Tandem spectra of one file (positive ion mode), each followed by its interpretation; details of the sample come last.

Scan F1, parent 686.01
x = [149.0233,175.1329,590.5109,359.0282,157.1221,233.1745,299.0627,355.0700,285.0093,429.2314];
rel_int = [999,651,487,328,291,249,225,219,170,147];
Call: Likely siloxane background ion. This scan alone may not settle the call. RT = 2984 s

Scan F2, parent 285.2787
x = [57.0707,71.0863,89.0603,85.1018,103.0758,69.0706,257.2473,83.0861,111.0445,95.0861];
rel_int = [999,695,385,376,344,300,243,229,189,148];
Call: Fragments with one fitting formula: 103.0758 C5H11O2+, 89.0603 C4H9O2+, 85.1018 C6H13+, 83.0861 C6H11+, 71.0863 C5H11+, 69.0706 C5H9+. Commonly read as 89.0603 (polyethylene glycol unit), though other structures fit. RT = 2984 s

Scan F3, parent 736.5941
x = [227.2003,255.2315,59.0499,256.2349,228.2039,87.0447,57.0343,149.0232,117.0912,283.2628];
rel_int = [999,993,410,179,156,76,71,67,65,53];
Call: Fragments with one fitting formula: 117.0912 C6H13O2+, 87.0447 C4H7O2+, 59.0499 C3H7O+, 57.0343 C3H5O+. RT = 2980 s

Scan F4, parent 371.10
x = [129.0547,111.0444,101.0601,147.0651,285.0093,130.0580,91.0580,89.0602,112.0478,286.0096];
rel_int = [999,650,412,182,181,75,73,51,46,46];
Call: Fragments with one fitting formula: 111.0444 C6H7O2+, 101.0601 C5H9O2+, 89.0602 C4H9O2+. RT = 2984 s

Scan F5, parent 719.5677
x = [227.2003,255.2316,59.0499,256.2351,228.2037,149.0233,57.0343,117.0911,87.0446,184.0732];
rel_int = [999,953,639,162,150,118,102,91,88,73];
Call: Fragments with one fitting formula: 117.0911 C6H13O2+, 87.0446 C4H7O2+, 59.0499 C3H7O+, 57.0343 C3H5O+. RT = 2983 s

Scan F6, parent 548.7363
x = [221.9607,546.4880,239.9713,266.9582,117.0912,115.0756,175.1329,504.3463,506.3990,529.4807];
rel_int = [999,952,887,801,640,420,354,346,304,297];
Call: Fragments with one fitting formula: 117.0912 C6H13O2+, 115.0756 C6H11O2+. RT = 2982 s

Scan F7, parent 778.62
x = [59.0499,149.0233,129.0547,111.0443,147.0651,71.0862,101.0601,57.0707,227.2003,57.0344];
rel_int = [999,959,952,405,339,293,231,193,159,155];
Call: Fragments with one fitting formula: 111.0443 C6H7O2+, 101.0601 C5H9O2+, 71.0862 C5H11+, 59.0499 C3H7O+, 57.0707 C4H9+. RT = 2981 s

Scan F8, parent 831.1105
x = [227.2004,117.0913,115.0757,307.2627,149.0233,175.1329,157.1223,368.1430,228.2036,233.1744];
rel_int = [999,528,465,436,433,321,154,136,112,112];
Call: Fragments with one fitting formula: 117.0913 C6H13O2+, 115.0757 C6H11O2+. RT = 2981 s

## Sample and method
Sample origin: Theonella swinhoei
Instrument: Q Exactive
Study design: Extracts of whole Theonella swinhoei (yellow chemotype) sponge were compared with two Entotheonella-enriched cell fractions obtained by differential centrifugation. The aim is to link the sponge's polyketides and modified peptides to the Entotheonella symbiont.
This injection: strain: yellow chemotype; material: whole sponge
Project: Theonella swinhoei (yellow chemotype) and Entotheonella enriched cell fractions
